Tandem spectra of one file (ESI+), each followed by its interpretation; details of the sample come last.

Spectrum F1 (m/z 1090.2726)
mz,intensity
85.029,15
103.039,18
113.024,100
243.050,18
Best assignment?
Low-mass fragments fit 113.024 C5H5O3+, 103.039 C4H7O3+, 85.029 C4H5O2+. No formula scored well. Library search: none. Retention 9.3 min.

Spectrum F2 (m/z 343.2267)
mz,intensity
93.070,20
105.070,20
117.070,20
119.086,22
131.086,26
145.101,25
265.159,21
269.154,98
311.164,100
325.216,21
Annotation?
Mass differences fit H2O to 325.216. Ion formula C22H31O3+; adduct and structure open. Retention 9.4 min.

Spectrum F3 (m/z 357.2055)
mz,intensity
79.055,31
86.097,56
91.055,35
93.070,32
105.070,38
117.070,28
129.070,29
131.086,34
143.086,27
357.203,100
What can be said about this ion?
Low-mass fragments fit 105.070 C8H9+, 91.055 C7H7+, 86.097 C5H12N+. Often a marker: 91.055 (benzyl or tropylium), 86.097 (leucine or isoleucine immonium); isomers are possible. No formula scored well. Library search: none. Retention 9.4 min.

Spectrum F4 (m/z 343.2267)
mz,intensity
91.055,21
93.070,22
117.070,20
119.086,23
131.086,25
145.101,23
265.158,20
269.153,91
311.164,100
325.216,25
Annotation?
Ion formula C22H31O3+; adduct and structure open. Retention 9.5 min.

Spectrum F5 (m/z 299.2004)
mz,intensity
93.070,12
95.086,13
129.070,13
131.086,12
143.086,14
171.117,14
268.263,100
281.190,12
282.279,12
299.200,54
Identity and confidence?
Mass differences fit H2O to 281.190. Ion formula C20H27O2+; adduct and structure open. Retention 9.6 min.

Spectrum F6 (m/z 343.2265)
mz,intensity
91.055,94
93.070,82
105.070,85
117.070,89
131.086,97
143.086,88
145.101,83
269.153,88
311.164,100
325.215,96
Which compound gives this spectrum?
Ion formula C22H31O3+; adduct and structure open. Retention 9.6 min.
Possible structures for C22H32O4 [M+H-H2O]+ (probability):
- 0.14 Iloprost, CC#CCC(C)C(O)C=CC1C(O)CC2CC(=CCCCC(=O)O)CC21
- 0.86 none of these

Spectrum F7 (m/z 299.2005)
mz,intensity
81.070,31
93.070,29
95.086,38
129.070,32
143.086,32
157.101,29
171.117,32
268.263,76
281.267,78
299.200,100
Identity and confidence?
Ion formula C20H27O2+; adduct and structure open. Retention 9.7 min.

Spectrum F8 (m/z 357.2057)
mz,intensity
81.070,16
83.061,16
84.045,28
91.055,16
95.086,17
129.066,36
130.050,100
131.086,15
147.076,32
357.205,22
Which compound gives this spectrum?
Ion formula probably C22H29O4+. Much of the strong signal is not assigned to this ion. Retention 10.0 min.

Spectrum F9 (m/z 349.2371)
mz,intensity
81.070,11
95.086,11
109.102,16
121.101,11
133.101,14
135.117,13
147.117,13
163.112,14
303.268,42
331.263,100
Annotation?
Ion formula C21H33O4+; adduct and structure open. Much of the strong signal is not assigned to this ion. Retention 10.0 min.

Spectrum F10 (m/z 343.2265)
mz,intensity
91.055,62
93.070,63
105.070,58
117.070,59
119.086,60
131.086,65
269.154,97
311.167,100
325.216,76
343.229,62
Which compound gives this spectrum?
Mass differences fit H2O to 325.216. Ion formula C22H31O3+; adduct and structure open. Retention 10.0 min.

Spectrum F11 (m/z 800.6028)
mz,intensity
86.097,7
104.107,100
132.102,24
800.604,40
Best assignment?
Ion formula probably C48H82NO8+. Retention 10.1 min.

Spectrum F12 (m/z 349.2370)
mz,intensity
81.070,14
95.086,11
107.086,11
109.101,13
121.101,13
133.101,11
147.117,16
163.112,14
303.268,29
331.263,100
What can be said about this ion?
Ion formula C21H33O4+; adduct and structure open. Much of the strong signal is not assigned to this ion. Retention 10.1 min.

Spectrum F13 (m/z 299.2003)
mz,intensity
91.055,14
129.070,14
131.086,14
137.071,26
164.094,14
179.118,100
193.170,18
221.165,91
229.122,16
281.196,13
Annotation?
Ion formula C20H27O2+; adduct and structure open. Retention 10.1 min.

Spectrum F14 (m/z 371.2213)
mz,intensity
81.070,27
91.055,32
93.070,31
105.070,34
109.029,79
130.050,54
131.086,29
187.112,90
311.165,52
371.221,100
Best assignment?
Ion C23H31O4+, likely [M+H]+ of C23H30O4; structure open. Retention 10.2 min.
Possible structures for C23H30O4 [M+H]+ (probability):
- 0.16 Nestoron, C=C1CC2C3CCC4=CC(=O)CCC4C3CCC2(C)C1(OC(C)=O)C(C)=O
- 0.03 COC(=O)C(C)=CC=CC(C)=CC=CC=C(C)C=C(C)C=C(C)C(=O)OC
- 0.81 none of these

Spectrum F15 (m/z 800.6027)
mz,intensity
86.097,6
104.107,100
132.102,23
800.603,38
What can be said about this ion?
Ion formula probably C48H82NO8+. Retention 10.2 min.

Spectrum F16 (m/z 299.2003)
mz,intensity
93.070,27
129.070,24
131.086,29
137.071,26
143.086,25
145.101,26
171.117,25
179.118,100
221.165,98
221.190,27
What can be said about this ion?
Ion formula C20H27O2+; adduct and structure open. Retention 10.2 min.

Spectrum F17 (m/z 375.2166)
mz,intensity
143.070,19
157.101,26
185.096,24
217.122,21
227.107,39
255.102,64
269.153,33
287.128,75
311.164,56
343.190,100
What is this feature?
Mass differences fit CH4O to 343.190. Ion C22H31O5+, likely [M+H]+ of C22H30O5; structure open. Retention 10.2 min.

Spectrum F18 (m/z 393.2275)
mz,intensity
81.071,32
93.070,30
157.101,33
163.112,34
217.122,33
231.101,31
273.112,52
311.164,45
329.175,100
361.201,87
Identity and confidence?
Ion C22H33O6+, likely [M+H]+ of C22H32O6; structure open. Retention 10.3 min.

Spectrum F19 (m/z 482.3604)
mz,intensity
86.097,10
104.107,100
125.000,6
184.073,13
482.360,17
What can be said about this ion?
Likely the lipid LPC O-16:0 (C24H52NO6P, [M+H]+). Retention 10.3 min.

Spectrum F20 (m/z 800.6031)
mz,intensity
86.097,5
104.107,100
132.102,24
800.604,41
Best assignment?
Ion formula probably C48H82NO8+. Retention 10.4 min.

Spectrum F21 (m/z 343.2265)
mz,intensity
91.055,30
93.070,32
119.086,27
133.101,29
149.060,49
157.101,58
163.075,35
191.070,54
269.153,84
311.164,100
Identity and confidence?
Ion formula C22H31O3+; adduct and structure open. Retention 10.4 min.

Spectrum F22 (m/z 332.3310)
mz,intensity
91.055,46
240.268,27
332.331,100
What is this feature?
[M]+ of C23H42N; a weak lead is Benzyl-dimethyl-tetradecylammonium, CCCCCCCCCCCCCC[N+](C)(C)Cc1ccccc1 or something close to it. Likely class: Benzene and substituted derivatives. Retention 10.5 min.
Possible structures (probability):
- 0.60 Benzyl-dimethyl-tetradecylammonium, CCCCCCCCCCCCCC[N+](C)(C)Cc1ccccc1 as [M]+
- 0.03 Piptamine(antibiotic), CCCCCCCCCCCCCCCN(C)Cc1ccccc1 as [M+H]+
- 0.03 N-benzyl-14-methylpentadecan-1-amine, CC(C)CCCCCCCCCCCCCNCc1ccccc1 as [M+H]+
- 0.34 none of these

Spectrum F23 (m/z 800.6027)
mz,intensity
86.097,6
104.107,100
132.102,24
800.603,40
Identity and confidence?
Ion formula probably C48H82NO8+. Retention 10.5 min.

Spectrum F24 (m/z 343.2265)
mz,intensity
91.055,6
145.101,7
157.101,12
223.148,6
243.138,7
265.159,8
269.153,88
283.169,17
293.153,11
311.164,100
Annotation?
Ion formula C22H31O3+; adduct and structure open. Retention 10.5 min.

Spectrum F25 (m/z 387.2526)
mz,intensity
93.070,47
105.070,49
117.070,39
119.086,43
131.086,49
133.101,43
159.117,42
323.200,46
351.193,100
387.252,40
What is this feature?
Ion formula C24H35O4+; adduct and structure open. Retention 10.6 min.

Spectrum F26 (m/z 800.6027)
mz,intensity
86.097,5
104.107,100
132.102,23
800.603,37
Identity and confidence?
Ion formula probably C48H82NO8+. Retention 10.6 min.

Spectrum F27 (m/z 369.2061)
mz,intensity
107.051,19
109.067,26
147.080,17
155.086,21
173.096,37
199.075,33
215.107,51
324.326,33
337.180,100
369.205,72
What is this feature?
Mass differences fit CH4O to 337.180. Low-mass fragments fit 155.086 C12H11+, 147.080 C10H11O+. Formula candidates: C23H29O4+, score 0.69. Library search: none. Retention 10.6 min.

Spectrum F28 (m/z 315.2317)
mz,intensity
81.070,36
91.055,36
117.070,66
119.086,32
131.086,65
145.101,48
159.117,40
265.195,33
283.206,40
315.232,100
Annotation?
Mass differences fit CH4O to 283.206. A weak lead: FA 20:5;O methyl ester, C21H32O3, [M+H-H2O]+. Retention 10.7 min.

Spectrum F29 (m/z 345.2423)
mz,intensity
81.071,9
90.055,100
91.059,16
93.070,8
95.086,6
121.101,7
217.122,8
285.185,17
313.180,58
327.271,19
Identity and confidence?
Ion formula probably C22H33O3+. Much of the strong signal is not assigned to this ion. Retention 10.7 min.

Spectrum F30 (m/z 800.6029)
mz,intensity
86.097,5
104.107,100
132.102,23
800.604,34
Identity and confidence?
Ion formula probably C48H82NO8+. Retention 10.7 min.

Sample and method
Study organism: Lingulodinium
Mass spectrometer: Q Exactive
Material: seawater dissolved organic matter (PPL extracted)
Setting: coastal pier, red tide bloom
Method: positive mode
Project: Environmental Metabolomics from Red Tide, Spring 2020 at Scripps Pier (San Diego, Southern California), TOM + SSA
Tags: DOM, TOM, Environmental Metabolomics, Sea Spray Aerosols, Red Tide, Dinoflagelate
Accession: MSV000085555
